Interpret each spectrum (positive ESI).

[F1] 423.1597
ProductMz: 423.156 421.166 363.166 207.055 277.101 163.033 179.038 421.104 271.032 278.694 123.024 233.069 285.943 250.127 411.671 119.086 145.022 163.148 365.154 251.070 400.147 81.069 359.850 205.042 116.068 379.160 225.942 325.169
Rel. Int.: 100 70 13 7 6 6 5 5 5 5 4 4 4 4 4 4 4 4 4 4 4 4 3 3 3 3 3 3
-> Low-mass fragments fit 163.148 C12H19+, 119.086 C9H11+. No confident formula. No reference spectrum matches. Eluted at 2.5 min.

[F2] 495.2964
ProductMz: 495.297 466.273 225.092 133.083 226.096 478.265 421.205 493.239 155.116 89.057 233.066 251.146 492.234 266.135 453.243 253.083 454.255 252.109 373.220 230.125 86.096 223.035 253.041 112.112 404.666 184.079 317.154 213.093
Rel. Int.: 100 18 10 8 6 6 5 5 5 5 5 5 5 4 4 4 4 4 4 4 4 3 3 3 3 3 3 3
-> Ion formula probably C28H39N4O4+. This spectrum alone may not be enough to confirm it. Eluted at 2.7 min.

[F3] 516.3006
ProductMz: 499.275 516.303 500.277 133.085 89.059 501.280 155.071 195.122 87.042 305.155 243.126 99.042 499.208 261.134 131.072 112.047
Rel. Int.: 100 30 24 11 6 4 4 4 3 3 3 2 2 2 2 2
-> Ion C22H46NO12+, likely [M+NH4]+ of C22H42O12; structure open. Estimated probability 0.82. Eluted at 2.7 min.
Chance of each structure for C22H42O12 [M+NH4]+: 0.46 OCCOCCOCCOCCOC1COC2C(OCCOCCOCCOCCO)COC12; 0.07 O=C(CCCCC(=O)OCCOCCOCCOCCO)OCCOCCOCCOCCO; 0.47 none of these
Peak formulas, by exact mass: 516.303: C22H46NO12+ (precursor); 499.275: C22H43O12+ loss of NH3; 133.085: C6H13O3+; 89.059: C4H9O2+

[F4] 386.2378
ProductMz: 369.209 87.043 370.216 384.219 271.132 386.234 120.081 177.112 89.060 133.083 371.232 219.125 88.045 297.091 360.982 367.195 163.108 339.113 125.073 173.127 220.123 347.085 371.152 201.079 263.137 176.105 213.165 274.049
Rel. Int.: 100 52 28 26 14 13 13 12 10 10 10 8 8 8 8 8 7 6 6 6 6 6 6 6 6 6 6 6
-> Ion C16H36NO9+, likely [M+NH4]+ of C16H32O9; structure open. A better scan would help confirm this. Estimated probability 0.92. Eluted at 2.8 min.
Peak formulas, by exact mass: 386.234: C16H36NO9+ (precursor); 369.209: C16H33O9+ loss of NH3; 177.112: C8H17O4+; 89.060: C4H9O2+; 87.043: C4H7O2+

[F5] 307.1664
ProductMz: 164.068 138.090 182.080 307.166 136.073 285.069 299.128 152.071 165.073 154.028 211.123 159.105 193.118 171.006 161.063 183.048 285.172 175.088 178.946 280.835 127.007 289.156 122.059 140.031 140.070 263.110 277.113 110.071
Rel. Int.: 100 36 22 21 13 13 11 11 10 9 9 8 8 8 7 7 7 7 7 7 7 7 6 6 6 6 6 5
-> Ion formula probably C16H23N2O4+. A better scan would help confirm this. Some main peaks are unassigned, so the spectrum may be mixed. Eluted at 2.9 min.

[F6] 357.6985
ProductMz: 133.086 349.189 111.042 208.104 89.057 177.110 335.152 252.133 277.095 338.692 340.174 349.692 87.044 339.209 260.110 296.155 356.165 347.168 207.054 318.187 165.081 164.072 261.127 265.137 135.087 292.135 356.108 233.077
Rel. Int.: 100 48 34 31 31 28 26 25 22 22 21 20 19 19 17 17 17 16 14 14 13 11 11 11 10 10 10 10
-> Low-mass fragments fit 133.086 C6H13O3+, 87.044 C4H7O2+. No confident formula. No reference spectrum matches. Eluted at 3.0 min.

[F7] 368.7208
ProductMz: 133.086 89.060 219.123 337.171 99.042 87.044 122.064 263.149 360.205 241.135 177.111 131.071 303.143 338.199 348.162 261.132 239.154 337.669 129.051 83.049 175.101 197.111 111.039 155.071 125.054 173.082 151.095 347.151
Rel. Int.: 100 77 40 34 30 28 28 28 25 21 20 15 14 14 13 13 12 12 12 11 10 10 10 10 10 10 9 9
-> Low-mass fragments fit 131.071 C6H11O3+, 89.060 C4H9O2+, 87.044 C4H7O2+. No confident formula. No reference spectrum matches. Eluted at 3.1 min.

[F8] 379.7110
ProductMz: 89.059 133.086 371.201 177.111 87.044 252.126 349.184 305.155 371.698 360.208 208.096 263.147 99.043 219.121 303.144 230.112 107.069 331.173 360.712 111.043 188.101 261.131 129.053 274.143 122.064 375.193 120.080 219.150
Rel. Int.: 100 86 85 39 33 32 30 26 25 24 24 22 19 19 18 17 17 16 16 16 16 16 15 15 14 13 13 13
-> Low-mass fragments fit 133.086 C6H13O3+, 120.080 C8H10N+, 107.069 C4H11O3+, 89.059 C4H9O2+, 87.044 C4H7O2+. No confident formula. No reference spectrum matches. Eluted at 3.1 min.

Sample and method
Sample origin: Homo sapiens
MS platform: maXis
Study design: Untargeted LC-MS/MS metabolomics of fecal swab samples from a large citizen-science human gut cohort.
Clinical group: healthy
Material: feces
Extract: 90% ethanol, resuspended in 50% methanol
Data set: AmericanGut3K dataset
Repository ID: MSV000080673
